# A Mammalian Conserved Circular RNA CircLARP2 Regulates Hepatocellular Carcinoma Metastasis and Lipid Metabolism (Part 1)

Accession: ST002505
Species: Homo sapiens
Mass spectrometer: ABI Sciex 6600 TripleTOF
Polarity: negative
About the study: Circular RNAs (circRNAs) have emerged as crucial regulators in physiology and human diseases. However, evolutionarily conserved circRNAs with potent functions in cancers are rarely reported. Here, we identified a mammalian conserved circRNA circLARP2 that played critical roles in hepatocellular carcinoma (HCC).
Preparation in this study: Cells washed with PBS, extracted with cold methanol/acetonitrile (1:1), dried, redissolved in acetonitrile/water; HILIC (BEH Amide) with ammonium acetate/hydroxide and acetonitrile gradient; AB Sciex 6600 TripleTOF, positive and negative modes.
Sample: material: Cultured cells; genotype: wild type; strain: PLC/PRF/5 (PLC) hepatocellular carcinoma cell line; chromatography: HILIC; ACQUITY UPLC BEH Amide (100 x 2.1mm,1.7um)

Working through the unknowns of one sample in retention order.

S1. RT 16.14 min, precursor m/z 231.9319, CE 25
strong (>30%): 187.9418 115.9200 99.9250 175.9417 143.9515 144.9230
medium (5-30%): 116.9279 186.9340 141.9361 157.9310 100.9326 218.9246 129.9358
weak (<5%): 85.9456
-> Reads as inorganic or metal-containing ion. Estimated probability 0.80.

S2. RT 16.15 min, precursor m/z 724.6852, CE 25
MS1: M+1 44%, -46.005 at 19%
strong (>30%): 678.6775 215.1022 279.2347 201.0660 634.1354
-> Ion formula C45H90NO5-; adduct and structure open.

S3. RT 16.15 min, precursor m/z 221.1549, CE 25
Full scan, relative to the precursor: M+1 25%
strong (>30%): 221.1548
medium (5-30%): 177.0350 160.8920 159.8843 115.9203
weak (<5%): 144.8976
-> Ion formula C14H21O2-; adduct and structure open. Possibly formed in the source.

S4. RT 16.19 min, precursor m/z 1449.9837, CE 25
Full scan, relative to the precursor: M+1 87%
strong (>30%): 279.2337 [C18H31O2-] 152.9953 [C3H6O5P-] 281.2495 [C18H33O2-] 78.9581 415.2267 [C21H36O6P-]
medium (5-30%): 253.2179 [C16H29O2-] 305.2498 [C20H33O2-] 697.4845 695.4675 433.2371 [C21H38O7P-] 1449.9836 [C81H143O17P2- (precursor)] 389.2113 [C19H34O6P-] 417.2415 [C21H38O6P-] 277.2178 [C18H29O2-]
-> Ion formula probably C81H143O17P2-. Likely class: Glycerophospholipids. Estimated probability 0.72.

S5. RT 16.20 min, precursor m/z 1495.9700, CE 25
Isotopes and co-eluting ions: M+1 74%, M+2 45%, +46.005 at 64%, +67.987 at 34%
strong (>30%): 281.2497 [C18H33O2-] 253.2187 [C16H29O2-]
medium (5-30%): 279.2350 1495.9595 [C83H142NaO17P2- (precursor)] 152.9956 436.9902 233.2844
-> A weak lead: CL 74:9, C83H144O17P2, [M+Na-2H]-. This ion alone may not settle the call. Estimated probability 0.52.

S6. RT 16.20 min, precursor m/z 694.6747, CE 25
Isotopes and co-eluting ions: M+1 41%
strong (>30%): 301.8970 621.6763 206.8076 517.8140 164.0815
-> Reads as inorganic or metal-containing ion. Estimated probability 0.65.

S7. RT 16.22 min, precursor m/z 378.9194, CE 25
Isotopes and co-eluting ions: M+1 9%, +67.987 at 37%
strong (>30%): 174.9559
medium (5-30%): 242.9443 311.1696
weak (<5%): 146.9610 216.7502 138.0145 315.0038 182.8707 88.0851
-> Reads as inorganic or metal-containing ion. Estimated probability 0.80.

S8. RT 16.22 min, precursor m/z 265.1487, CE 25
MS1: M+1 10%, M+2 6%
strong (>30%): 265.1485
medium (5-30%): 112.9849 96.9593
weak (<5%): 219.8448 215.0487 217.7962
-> Ion formula probably C12H25O4S-.
